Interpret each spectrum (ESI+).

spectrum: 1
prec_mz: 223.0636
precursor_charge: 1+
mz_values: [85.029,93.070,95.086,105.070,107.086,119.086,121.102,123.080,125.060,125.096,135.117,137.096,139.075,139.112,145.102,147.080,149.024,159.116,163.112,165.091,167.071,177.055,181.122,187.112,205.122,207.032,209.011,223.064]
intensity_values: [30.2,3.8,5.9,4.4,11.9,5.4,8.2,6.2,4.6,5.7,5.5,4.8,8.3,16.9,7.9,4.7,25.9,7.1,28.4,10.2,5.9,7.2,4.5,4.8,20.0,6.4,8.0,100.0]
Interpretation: Low-mass fragments fit 119.086 C9H11+, 107.086 C8H11+, 105.070 C8H9+, 95.086 C7H11+, 93.070 C7H9+, 85.029 C4H5O2+. No formula scored well. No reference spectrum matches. RT 0.9 min.

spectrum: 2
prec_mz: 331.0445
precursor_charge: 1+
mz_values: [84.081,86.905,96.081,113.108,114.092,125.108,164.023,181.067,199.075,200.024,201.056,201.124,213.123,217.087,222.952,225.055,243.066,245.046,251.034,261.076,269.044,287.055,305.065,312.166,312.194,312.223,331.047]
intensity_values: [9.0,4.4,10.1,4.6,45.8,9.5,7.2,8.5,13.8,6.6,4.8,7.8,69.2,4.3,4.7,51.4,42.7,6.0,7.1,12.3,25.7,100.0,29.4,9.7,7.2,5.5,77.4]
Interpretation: Losses from the precursor: CO2 to 287.055. Low-mass fragments fit 125.108 C7H13N2+, 114.092 C6H12NO+, 96.081 C6H10N+, 84.081 C5H10N+. No formula scored well. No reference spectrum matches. RT 1.0 min.

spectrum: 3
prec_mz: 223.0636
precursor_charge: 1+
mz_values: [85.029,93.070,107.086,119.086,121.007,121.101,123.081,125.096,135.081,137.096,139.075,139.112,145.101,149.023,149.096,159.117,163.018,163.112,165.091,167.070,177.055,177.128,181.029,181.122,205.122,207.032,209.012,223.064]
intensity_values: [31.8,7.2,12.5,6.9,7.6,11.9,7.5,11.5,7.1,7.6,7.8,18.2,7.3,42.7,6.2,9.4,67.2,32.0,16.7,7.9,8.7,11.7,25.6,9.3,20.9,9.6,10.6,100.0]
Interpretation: Low-mass fragments fit 135.081 C9H11O+, 119.086 C9H11+, 107.086 C8H11+, 93.070 C7H9+, 85.029 C4H5O2+. No formula scored well. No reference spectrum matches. RT 1.0 min.

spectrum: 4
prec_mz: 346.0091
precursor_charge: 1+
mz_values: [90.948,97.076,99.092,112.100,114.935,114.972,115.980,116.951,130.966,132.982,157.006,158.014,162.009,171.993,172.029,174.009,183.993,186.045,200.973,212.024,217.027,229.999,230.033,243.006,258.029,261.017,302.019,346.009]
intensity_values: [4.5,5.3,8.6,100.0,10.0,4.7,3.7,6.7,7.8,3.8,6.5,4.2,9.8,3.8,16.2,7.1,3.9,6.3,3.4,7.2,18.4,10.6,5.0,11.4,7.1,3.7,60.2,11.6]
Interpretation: Losses from the precursor: CO2 to 302.019. Low-mass fragments fit 99.092 C5H11N2+, 97.076 C5H9N2+. No formula scored well. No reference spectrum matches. RT 1.0 min.

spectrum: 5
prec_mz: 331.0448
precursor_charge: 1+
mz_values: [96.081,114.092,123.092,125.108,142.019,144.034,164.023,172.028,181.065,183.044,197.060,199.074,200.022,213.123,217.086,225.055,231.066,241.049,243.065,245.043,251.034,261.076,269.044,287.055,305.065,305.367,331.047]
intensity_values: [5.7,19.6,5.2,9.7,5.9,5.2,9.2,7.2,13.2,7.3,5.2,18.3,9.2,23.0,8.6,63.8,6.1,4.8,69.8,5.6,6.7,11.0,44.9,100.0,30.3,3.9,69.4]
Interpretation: Losses from the precursor: CO2 to 287.055. Low-mass fragments fit 125.108 C7H13N2+, 123.092 C7H11N2+, 114.092 C6H12NO+, 96.081 C6H10N+. No formula scored well. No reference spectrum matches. RT 1.1 min.

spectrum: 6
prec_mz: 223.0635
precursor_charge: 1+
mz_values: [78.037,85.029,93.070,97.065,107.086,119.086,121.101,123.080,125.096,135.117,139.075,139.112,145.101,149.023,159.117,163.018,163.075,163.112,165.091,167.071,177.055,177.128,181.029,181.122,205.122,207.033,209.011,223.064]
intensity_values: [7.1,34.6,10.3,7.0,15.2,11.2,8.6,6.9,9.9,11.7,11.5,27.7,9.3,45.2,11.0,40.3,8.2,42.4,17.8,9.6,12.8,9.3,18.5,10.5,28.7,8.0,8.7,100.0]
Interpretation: Low-mass fragments fit 119.086 C9H11+, 107.086 C8H11+, 97.065 C6H9O+, 93.070 C7H9+, 85.029 C4H5O2+. No formula scored well. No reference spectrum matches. RT 1.1 min.

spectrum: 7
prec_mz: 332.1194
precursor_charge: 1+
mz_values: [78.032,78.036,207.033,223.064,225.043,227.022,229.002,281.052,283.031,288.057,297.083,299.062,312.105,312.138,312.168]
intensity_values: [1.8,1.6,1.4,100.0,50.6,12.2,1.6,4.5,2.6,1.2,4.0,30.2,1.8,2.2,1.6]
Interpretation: Reads as siloxane background ion. (p = 0.95). RT 1.1 min.

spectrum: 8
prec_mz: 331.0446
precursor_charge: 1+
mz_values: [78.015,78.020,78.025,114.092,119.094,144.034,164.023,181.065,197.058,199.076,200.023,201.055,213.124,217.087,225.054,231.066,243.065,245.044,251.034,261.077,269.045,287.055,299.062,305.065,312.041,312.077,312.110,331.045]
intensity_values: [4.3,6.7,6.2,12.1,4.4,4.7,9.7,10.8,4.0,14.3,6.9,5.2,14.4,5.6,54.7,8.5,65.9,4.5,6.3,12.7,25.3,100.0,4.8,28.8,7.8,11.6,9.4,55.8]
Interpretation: Losses from the precursor: CO2 to 287.055. Low-mass fragments fit 114.092 C6H12NO+. No formula scored well. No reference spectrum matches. RT 1.1 min.

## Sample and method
Mass spectrometer: Q Exactive
Preparation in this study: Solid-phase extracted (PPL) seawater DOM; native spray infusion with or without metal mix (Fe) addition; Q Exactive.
Study design: Surface seawater dissolved organic matter extracts from the California Current Ecosystem were analysed by native electrospray mass spectrometry. Extracts were measured with and without addition of a metal mix to study metal-binding functional metabolomics.
Method: native electrospray, Q Exactive
Run type: standard
Data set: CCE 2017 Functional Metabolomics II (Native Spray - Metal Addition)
